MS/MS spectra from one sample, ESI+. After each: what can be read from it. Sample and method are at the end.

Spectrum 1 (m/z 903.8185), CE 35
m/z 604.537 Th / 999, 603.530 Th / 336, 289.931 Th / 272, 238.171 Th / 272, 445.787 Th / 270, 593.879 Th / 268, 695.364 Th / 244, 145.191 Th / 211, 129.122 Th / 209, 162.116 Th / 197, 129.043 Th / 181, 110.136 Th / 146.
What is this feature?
Tentative composition C57H108NO6+. What was isolated is the M+1 isotope of that ion. Elutes at 13.6 min.

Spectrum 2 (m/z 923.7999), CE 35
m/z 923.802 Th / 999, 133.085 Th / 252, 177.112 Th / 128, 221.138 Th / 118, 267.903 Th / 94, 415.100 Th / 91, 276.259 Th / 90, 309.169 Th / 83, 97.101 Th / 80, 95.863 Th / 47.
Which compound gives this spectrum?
Tentative composition C58H108NaO6+. The spectrum may be mixed. Elutes at 13.6 min.
Fragment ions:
m/z 923.802 C58H108NaO6+ precursor
m/z 309.169 C17H25O5+
m/z 97.101 C7H13+

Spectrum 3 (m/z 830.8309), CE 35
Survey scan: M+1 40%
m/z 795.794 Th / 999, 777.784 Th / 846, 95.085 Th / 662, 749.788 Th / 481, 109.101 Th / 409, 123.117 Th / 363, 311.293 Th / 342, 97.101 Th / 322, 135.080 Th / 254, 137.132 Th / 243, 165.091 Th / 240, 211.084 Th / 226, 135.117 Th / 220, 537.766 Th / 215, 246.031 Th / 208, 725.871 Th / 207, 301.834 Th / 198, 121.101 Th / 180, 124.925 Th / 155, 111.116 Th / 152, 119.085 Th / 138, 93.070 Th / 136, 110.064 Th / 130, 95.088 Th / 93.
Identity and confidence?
Tentative composition C55H108NO3+. Elutes at 13.6 min.
Fragment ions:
m/z 795.794 C55H103O2+ loss of H2O + NH3
m/z 777.784 C55H101O+ loss of 2 H2O + NH3
m/z 749.788 C54H101+ loss of CH7NO3
m/z 311.293 C20H39O2+
m/z 165.091 C10H13O2+
m/z 137.132 C10H17+
m/z 135.117 C10H15+
m/z 135.080 C9H11O+
m/z 123.117 C9H15+
m/z 121.101 C9H13+
m/z 119.085 C9H11+
m/z 111.116 C8H15+
m/z 109.101 C8H13+
m/z 97.101 C7H13+
m/z 95.085 C7H11+
m/z 93.070 C7H9+

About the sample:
Organism or sample type: Homo sapiens
MS platform: Obitrap ID-X Tribrid
Time: 219 days post-mortem
Method: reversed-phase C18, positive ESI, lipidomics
Decomposition stage: Skeletonised
Clinical group: deceased body donor
Material: tibial bone
Study: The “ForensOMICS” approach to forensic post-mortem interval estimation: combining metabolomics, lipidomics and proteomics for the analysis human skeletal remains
